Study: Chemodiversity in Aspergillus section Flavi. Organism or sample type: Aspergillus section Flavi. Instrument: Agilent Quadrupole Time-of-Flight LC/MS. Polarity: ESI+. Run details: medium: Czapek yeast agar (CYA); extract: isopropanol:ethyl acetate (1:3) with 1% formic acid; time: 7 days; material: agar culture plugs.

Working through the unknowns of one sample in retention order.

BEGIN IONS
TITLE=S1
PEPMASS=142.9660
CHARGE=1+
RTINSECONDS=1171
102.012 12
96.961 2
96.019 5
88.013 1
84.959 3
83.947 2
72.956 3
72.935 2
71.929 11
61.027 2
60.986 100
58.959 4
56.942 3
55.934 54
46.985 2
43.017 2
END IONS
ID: Ion formula probably C3H5Cl2O2+. Some main peaks are unassigned, so the spectrum may be mixed.

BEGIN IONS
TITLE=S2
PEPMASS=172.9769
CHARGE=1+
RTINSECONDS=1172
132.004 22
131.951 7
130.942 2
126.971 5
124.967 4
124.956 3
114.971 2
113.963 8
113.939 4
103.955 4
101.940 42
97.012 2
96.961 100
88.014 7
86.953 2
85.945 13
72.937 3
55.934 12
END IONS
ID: Reads as inorganic or metal-containing ion. Confidence 0.80.

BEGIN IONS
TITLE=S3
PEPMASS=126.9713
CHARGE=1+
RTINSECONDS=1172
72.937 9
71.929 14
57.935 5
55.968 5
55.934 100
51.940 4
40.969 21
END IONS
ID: Reads as inorganic or metal-containing ion. A better scan would help confirm this. Confidence 0.78.

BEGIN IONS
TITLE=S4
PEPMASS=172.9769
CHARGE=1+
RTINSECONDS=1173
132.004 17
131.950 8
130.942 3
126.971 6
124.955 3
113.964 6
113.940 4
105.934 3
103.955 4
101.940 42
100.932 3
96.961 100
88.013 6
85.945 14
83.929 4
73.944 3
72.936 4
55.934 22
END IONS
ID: Reads as inorganic or metal-containing ion. Confidence 0.80.

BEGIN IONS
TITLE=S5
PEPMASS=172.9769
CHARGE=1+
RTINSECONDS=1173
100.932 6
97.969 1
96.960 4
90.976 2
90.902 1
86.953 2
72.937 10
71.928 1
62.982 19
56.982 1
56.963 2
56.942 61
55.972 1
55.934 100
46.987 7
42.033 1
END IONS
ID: Reads as inorganic or metal-containing ion. Confidence 0.80.

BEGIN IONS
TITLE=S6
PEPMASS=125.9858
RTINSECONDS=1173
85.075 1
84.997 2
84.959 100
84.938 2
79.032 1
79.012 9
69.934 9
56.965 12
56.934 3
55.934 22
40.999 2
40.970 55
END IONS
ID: Reads as inorganic or metal-containing ion. Confidence 0.80.

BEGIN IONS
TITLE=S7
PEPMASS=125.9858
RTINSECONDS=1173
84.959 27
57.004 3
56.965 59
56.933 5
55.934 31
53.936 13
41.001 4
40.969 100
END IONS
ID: Reads as inorganic or metal-containing ion. Confidence 0.80.

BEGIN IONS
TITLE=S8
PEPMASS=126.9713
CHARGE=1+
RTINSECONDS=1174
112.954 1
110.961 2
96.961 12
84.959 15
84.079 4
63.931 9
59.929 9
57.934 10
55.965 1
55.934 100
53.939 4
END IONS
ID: Reads as inorganic or metal-containing ion. Confidence 0.80.

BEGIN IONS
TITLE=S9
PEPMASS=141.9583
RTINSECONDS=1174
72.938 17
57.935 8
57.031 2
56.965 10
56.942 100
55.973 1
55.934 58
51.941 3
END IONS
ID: Reads as inorganic or metal-containing ion. Confidence 0.80.

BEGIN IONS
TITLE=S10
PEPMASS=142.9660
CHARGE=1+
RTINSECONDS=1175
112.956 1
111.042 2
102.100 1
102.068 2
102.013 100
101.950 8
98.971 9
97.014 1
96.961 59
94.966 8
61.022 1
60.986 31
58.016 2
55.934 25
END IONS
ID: Ion formula probably C3H5Cl2O2+. Some main peaks are unassigned, so the spectrum may be mixed.

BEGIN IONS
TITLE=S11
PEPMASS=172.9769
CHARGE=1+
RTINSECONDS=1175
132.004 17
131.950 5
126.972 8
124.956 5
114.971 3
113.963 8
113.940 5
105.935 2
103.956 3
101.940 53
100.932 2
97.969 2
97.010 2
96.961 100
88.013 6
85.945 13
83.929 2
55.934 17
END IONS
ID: Reads as inorganic or metal-containing ion. Confidence 0.80.

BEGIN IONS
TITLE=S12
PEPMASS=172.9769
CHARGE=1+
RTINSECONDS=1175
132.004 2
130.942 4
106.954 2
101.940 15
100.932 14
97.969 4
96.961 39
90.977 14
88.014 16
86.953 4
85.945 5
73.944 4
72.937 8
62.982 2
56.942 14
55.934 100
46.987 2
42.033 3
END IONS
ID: Reads as inorganic or metal-containing ion. Confidence 0.80.

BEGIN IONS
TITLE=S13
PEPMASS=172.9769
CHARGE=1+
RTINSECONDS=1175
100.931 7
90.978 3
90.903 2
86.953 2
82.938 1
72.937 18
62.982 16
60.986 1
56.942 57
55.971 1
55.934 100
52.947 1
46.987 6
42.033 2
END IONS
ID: Reads as inorganic or metal-containing ion. Confidence 0.80.

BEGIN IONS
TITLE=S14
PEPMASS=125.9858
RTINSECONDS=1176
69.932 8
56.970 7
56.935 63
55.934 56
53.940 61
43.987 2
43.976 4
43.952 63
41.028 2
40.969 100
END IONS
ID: Reads as inorganic or metal-containing ion. Confidence 0.80.

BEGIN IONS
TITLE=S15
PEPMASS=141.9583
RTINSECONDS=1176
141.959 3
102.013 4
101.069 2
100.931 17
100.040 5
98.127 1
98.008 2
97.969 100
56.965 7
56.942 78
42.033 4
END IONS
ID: Reads as inorganic or metal-containing ion. Confidence 0.80.

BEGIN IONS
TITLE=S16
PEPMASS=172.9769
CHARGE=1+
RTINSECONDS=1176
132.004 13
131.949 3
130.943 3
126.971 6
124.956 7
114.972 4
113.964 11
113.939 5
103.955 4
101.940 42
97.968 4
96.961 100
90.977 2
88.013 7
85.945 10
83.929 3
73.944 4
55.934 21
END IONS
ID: Reads as inorganic or metal-containing ion. Confidence 0.80.

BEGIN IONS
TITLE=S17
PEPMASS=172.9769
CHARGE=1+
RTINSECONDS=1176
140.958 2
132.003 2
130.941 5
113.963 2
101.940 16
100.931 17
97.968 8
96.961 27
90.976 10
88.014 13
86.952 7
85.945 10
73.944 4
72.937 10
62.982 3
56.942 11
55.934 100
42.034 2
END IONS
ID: Reads as inorganic or metal-containing ion. Confidence 0.80.

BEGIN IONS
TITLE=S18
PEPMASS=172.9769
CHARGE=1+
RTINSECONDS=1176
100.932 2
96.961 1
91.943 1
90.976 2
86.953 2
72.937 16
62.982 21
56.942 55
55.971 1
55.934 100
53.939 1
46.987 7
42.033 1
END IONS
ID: Reads as inorganic or metal-containing ion. Confidence 0.80.

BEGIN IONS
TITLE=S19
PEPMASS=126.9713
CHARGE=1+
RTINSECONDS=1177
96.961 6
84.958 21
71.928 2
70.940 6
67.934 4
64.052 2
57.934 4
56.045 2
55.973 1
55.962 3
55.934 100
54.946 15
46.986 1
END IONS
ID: Reads as inorganic or metal-containing ion. Confidence 0.80.

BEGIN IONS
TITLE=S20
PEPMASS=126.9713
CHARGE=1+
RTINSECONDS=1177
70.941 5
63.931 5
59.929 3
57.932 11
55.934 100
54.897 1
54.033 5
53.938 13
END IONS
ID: Reads as inorganic or metal-containing ion. A better scan would help confirm this. Confidence 0.78.

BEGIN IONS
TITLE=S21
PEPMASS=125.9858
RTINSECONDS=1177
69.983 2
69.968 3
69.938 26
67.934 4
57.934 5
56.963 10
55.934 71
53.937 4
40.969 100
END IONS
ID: Reads as inorganic or metal-containing ion. Confidence 0.80.

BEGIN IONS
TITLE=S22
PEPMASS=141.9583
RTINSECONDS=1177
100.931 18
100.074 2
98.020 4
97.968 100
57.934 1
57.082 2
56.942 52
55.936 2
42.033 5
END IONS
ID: Reads as inorganic or metal-containing ion. Confidence 0.80.

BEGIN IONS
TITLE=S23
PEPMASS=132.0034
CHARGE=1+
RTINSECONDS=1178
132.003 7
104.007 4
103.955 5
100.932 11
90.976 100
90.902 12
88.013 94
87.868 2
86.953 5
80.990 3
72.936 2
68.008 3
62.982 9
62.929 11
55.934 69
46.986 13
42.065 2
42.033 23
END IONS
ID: Reads as inorganic or metal-containing ion. A better scan would help confirm this. Confidence 0.78.

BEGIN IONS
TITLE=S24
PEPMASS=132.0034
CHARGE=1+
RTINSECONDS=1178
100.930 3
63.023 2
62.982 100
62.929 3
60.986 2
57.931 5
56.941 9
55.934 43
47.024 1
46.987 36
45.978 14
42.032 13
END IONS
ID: Reads as inorganic or metal-containing ion. Confidence 0.80.

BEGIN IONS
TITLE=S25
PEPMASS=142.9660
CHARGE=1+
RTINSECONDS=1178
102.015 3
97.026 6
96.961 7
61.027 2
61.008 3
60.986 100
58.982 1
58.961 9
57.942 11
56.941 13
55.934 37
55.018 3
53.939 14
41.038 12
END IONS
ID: Ion formula probably C3H5Cl2O2+. Some main peaks are unassigned, so the spectrum may be mixed.
